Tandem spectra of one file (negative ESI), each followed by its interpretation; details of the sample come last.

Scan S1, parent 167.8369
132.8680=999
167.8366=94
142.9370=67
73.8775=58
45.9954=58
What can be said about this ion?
Reads as inorganic or metal-containing ion. It comes off at 3.4 min. Energy setting: 77.

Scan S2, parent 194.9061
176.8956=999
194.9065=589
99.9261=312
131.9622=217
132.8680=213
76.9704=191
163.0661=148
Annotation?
Reads as inorganic or metal-containing ion. This scan alone may not settle the call. It comes off at 3.4 min. Energy setting: 77.

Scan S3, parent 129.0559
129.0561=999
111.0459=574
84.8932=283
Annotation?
Ion formula C6H9O3-; adduct and structure open. This scan alone may not settle the call. It comes off at 3.4 min. Energy setting: 77.
Chance of each structure for C6H10O3 [M-H]-: 1-hydroxy-2,2-dimethylcyclopropane-1-carboxylic acid, CC1(C)CC1(O)C(=O)O 9% | 2,3-dihydroxy-3-methylcyclopentan-1-one, CC1(O)CCC(=O)C1O 3% | none of these 88%
Fragment ions: 111.0459 C6H7O2- (loss of H2O) | 129.0561 C6H9O3- (precursor)

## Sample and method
Mass spectrometer: Thermo Orbitrap Exploris 240
Run type: pooled QC
Sample metadata: material: Bacterial cells
Data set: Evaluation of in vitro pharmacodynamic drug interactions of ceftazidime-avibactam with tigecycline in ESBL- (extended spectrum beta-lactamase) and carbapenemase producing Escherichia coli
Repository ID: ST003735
